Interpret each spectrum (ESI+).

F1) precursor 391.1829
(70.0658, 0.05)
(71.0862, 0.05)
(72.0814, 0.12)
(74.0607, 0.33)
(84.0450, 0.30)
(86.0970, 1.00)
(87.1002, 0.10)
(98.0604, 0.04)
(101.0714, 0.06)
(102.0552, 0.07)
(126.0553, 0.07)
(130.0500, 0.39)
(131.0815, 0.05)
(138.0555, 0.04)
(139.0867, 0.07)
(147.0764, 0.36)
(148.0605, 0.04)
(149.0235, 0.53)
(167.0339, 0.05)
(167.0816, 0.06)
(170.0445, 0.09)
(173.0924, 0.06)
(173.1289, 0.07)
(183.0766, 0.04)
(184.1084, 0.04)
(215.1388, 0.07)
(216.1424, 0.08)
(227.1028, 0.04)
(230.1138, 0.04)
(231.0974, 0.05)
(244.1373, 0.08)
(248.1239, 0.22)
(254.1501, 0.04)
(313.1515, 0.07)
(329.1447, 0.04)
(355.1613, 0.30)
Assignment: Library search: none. Formula: undetermined. Losses from the precursor: 2 H2O to 355.1613. Low-mass fragments fit 173.1289 C8H17N2O2+, 173.0924 C7H13N2O3+, 167.0816 C8H11N2O2+, 147.0764 C5H11N2O3+, 139.0867 C7H11N2O+, 130.0500 C5H8NO3+, 126.0553 C6H8NO2+, 102.0552 C4H8NO2+, 101.0714 C4H9N2O+, 86.0970 C5H12N+, 84.0450 C4H6NO+, 74.0607 C3H8NO+, 72.0814 C4H10N+. Often a marker: 86.0970 (leucine or isoleucine immonium), 84.0450 (glutamate or glutamine fragment); isomers are possible. Elutes at 236 s.

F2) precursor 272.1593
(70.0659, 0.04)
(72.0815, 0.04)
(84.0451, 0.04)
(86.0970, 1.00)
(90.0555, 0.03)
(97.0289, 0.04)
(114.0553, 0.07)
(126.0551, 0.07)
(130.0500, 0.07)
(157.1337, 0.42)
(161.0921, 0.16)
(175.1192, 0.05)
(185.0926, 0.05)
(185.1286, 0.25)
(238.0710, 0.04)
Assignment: Best ion formula, uncertain: C12H22N3O4+. This scan alone may not settle the call. Elutes at 224 s.
Annotated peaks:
185.1286 C9H17N2O2+ (loss of C3H5NO2)
185.0926 C8H13N2O3+ (loss of C4H9NO)
161.0921 C6H13N2O3+ (loss of C6H9NO)
157.1337 C8H17N2O+ (loss of C4H5NO3)
130.0500 C5H8NO3+ (loss of C7H14N2O)
126.0551 C6H8NO2+ (loss of C6H14N2O2)
114.0553 C5H8NO2+ (loss of C7H14N2O2)
97.0289 C5H5O2+ (loss of C7H17N3O2)
86.0970 C5H12N+ (loss of C7H10N2O4)
84.0451 C4H6NO+ (loss of C8H16N2O3)

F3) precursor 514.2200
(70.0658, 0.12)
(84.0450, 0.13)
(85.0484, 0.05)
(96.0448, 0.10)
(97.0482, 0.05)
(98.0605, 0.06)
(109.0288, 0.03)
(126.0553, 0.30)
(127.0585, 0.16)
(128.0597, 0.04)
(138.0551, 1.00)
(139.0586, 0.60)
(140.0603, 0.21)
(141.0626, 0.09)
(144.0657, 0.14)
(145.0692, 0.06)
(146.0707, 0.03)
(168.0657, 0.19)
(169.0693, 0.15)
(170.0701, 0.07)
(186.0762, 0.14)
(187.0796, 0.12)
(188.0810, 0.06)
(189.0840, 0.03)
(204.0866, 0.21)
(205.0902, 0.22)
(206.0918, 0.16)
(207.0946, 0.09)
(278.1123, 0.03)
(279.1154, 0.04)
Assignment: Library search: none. Formula: undetermined. Low-mass fragments fit 168.0657 C8H10NO3+, 144.0657 C6H10NO3+, 138.0551 C7H8NO2+, 126.0553 C6H8NO2+, 98.0605 C5H8NO+, 96.0448 C5H6NO+, 84.0450 C4H6NO+, 70.0658 C4H8N+. Elutes at 231 s.

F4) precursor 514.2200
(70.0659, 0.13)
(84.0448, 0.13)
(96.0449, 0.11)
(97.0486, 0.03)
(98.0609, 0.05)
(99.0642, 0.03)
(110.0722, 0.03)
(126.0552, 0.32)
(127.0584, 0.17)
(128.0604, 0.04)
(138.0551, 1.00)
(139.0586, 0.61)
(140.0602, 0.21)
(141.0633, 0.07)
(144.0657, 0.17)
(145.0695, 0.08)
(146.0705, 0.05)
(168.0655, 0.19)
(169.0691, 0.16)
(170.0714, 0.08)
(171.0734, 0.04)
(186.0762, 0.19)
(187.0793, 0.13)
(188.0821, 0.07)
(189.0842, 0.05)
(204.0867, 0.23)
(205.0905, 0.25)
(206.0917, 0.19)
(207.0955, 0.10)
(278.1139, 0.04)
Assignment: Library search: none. Formula: undetermined. Low-mass fragments fit 168.0655 C8H10NO3+, 144.0657 C6H10NO3+, 138.0551 C7H8NO2+, 126.0552 C6H8NO2+, 96.0449 C5H6NO+, 84.0448 C4H6NO+. Elutes at 228 s.

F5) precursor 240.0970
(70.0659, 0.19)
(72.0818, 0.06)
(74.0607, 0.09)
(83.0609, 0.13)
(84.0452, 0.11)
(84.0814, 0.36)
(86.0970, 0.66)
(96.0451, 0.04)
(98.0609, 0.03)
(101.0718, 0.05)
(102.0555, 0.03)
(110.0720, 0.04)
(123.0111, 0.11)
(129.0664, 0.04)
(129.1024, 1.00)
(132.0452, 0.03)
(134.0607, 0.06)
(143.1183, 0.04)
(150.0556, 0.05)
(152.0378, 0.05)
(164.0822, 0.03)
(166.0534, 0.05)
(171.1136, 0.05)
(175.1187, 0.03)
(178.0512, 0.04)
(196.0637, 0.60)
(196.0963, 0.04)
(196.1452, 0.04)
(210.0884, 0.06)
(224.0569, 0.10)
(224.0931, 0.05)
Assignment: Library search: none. Formula: undetermined. Low-mass fragments fit 129.1024 C6H13N2O+, 86.0970 C5H12N+, 84.0814 C5H10N+, 83.0609 C4H7N2+, 74.0607 C3H8NO+. Often a marker: 86.0970 (leucine or isoleucine immonium), 84.0814 (lysine or pipecolate immonium); isomers are possible. Elutes at 230 s.

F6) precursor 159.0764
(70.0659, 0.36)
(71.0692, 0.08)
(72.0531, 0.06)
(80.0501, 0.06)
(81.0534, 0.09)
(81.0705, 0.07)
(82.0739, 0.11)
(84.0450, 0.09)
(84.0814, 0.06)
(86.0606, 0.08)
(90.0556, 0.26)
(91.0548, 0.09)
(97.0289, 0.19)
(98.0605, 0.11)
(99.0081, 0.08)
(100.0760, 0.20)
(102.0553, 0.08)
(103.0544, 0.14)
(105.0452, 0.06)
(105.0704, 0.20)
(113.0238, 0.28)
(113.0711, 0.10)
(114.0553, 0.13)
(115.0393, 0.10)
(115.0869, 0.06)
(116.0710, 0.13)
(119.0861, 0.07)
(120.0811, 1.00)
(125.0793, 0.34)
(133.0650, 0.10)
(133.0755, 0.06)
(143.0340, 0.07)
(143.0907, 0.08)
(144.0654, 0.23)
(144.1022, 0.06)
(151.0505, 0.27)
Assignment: Best ion formula, uncertain: C6H11N2O3+. Elutes at 225 s.

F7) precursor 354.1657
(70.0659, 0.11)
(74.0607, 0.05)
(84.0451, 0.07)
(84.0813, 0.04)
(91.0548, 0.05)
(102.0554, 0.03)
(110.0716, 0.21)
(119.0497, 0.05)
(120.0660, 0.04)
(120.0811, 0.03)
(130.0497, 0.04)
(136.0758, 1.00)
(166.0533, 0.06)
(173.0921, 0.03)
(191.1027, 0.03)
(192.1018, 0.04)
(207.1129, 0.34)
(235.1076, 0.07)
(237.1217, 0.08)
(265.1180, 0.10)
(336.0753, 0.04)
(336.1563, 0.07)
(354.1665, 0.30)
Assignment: [M+H]+ of C16H23N3O6; a weak lead is Tyr-Ala-Thr, CC(NC(=O)C(N)Cc1ccc(O)cc1)C(=O)NC(C(=O)O)C(C)O or something close to it. Elutes at 215 s.
Annotated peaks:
354.1665 precursor
336.1563 C16H22N3O5+ (loss of H2O)
265.1180 C13H17N2O4+ (loss of C3H7NO2)
235.1076 C12H15N2O3+ (loss of C4H9NO3)
207.1129 C11H15N2O2+ (loss of C5H9NO4)
192.1018 C11H14NO2+ (loss of C5H10N2O4)
136.0758 C8H10NO+
130.0497 C5H8NO3+
120.0660 C4H10NO3+
119.0497 C8H7O+
110.0716 C5H8N3+
91.0548 C7H7+
84.0451 C4H6NO+
74.0607 C3H8NO+
70.0659 C4H8N+

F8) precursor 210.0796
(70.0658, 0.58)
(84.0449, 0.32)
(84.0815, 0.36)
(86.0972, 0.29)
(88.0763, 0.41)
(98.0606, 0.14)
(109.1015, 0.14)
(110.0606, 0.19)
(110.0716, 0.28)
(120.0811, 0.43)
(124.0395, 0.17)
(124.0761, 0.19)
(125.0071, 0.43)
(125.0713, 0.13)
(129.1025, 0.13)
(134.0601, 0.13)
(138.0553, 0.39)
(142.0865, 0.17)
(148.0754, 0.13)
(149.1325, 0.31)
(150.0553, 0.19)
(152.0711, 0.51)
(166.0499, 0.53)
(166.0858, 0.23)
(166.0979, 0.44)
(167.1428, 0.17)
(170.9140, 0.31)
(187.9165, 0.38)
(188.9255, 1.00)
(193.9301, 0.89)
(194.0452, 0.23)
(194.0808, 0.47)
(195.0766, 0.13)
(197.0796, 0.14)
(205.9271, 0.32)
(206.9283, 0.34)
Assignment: Best ion formula, uncertain: C7H16NO4S+. This spectrum alone may not be enough to confirm it. Much of the strong signal is not assigned to this ion. Elutes at 230 s.

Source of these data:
Organism or sample type: Streptomyces clavuligerus
Strain: ATCC 27064
Project: Streptomyces clavuligerus Lab
